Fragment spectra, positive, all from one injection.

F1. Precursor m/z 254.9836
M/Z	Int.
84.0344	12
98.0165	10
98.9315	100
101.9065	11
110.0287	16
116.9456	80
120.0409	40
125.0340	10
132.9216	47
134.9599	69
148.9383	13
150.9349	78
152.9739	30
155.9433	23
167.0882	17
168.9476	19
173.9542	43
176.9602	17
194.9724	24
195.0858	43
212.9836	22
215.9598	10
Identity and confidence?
Likely inorganic or metal-containing ion. Estimated probability 0.80. RT 70 s.

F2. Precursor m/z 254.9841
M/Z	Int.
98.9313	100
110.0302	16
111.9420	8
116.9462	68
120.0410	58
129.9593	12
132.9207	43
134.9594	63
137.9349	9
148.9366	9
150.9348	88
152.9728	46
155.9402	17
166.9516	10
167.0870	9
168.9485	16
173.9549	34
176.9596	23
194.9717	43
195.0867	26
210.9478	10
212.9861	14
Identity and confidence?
Likely inorganic or metal-containing ion. Estimated probability 0.80. RT 72 s.

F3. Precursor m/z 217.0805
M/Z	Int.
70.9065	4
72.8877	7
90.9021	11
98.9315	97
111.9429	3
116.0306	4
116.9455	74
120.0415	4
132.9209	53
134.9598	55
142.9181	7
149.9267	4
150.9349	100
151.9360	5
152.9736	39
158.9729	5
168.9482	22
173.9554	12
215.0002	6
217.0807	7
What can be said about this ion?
Likely inorganic or metal-containing ion. Estimated probability 0.80. RT 73 s.

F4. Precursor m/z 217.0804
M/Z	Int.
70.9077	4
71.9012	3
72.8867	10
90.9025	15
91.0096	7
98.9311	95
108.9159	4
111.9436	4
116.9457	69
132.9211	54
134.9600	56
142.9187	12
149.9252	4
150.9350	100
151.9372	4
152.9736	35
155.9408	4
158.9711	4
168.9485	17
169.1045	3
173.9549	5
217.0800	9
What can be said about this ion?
Likely inorganic or metal-containing ion. Estimated probability 0.80. RT 76 s.

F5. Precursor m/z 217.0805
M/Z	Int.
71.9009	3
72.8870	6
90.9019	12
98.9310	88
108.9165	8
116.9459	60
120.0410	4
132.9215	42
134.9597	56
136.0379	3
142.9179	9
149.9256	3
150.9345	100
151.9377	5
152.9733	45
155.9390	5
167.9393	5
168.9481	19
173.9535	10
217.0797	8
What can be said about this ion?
Likely inorganic or metal-containing ion. Estimated probability 0.80. RT 78 s.

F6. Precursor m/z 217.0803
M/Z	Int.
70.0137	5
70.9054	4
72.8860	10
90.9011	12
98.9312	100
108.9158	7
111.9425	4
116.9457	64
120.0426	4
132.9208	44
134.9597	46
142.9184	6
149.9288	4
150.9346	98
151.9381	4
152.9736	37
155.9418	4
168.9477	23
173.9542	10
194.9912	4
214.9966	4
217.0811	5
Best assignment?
Likely inorganic or metal-containing ion. Estimated probability 0.80. RT 80 s.

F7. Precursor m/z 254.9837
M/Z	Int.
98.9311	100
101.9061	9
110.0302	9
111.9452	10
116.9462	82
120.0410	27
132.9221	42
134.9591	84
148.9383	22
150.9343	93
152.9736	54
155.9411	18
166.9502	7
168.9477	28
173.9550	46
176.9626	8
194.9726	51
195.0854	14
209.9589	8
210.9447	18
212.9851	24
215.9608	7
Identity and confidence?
Likely inorganic or metal-containing ion. Estimated probability 0.80. RT 82 s.

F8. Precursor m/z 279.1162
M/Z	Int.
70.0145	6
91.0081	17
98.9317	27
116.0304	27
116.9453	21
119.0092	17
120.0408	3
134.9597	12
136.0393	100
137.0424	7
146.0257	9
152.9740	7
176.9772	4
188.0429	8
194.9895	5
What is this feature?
Formula candidates: C14H19N2O2S+ 0.16. RT 83 s.

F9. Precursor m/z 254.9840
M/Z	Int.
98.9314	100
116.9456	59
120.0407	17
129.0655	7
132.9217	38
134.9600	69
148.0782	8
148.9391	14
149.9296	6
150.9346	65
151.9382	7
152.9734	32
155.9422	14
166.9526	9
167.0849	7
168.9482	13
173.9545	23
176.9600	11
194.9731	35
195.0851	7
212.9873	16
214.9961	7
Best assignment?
Likely inorganic or metal-containing ion. Estimated probability 0.80. RT 83 s.

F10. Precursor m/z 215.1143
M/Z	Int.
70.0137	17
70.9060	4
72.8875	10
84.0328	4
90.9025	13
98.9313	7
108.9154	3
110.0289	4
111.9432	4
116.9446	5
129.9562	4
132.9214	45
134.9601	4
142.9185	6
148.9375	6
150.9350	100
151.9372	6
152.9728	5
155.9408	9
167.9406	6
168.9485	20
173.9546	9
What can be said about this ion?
Likely inorganic or metal-containing ion. Estimated probability 0.80. RT 85 s.

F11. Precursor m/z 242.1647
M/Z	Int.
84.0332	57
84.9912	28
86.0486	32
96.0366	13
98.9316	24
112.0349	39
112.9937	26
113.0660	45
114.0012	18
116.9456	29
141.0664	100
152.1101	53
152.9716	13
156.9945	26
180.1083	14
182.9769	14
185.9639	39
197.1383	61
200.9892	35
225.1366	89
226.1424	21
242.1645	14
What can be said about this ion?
Mass differences fit NH3 to 225.1366. RT 86 s.

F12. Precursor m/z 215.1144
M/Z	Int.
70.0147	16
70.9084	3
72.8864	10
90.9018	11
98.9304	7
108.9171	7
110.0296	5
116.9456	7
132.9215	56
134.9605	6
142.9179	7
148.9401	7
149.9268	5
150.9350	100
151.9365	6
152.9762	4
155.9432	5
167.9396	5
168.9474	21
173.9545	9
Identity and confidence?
Likely inorganic or metal-containing ion. Estimated probability 0.80. RT 87 s.

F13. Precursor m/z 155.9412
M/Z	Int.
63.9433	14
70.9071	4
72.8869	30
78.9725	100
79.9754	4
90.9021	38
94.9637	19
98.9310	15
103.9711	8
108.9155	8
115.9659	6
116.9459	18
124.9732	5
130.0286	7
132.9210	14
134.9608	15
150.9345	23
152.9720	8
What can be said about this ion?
Likely inorganic or metal-containing ion. Estimated probability 0.80. RT 87 s.

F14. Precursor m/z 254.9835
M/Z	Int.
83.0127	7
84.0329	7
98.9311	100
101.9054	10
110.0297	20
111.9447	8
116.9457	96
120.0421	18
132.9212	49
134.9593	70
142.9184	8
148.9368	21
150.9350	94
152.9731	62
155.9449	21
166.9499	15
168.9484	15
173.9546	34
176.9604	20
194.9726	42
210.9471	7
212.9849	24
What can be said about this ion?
Likely inorganic or metal-containing ion. Estimated probability 0.80. RT 89 s.

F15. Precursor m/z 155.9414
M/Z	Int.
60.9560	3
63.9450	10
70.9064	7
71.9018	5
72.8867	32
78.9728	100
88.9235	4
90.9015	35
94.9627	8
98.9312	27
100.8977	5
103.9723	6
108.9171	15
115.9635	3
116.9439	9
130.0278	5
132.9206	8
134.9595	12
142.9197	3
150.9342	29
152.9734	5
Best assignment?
Likely inorganic or metal-containing ion. Estimated probability 0.80. RT 89 s.

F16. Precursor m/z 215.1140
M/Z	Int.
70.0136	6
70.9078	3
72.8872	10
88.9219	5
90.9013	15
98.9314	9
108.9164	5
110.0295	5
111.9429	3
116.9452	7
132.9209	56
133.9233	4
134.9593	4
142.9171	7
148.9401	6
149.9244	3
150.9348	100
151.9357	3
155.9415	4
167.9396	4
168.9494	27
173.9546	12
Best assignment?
Likely inorganic or metal-containing ion. Estimated probability 0.80. RT 92 s.

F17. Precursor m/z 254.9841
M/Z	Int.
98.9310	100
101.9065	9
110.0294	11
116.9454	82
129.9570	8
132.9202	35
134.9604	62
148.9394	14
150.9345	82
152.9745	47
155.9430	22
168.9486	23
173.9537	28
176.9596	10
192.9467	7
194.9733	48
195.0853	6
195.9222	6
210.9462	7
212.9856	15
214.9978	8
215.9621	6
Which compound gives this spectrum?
Likely inorganic or metal-containing ion. Estimated probability 0.80. RT 93 s.

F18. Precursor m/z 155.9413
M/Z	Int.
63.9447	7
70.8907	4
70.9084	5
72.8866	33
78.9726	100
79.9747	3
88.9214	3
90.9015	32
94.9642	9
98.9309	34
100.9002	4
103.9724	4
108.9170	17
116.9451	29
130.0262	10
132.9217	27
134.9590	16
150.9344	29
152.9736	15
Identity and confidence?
Likely inorganic or metal-containing ion. Estimated probability 0.80. RT 93 s.

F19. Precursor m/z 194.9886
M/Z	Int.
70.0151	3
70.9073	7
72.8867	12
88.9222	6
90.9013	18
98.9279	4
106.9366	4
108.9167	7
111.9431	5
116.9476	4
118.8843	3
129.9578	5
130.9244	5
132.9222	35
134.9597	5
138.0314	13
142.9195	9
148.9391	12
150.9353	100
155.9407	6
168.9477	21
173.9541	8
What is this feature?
Likely inorganic or metal-containing ion. Estimated probability 0.80. RT 94 s.

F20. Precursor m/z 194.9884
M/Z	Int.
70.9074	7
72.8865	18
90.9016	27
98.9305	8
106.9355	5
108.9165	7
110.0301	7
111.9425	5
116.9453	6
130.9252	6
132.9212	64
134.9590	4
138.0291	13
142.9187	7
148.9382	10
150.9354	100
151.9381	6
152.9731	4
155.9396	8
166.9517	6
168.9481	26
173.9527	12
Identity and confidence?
Likely inorganic or metal-containing ion. Estimated probability 0.80. RT 96 s.

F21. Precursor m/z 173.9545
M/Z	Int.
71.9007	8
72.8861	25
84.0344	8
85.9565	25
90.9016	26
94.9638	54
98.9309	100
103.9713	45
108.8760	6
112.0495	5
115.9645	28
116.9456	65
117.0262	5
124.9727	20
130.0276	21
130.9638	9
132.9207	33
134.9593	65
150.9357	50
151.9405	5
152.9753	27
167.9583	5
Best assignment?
Likely inorganic or metal-containing ion. Estimated probability 0.80. RT 96 s.

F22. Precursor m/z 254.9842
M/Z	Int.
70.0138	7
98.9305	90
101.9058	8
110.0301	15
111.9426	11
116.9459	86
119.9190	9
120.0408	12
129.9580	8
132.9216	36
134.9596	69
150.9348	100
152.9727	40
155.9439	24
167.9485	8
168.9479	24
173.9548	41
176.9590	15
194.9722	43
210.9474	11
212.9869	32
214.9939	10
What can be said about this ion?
Likely inorganic or metal-containing ion. Estimated probability 0.80. RT 97 s.

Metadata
MS platform: impact HD
Medium: DSMZ medium 830
Run type: medium control
Extract: methanol
Setting: growth temperature 28 C
Data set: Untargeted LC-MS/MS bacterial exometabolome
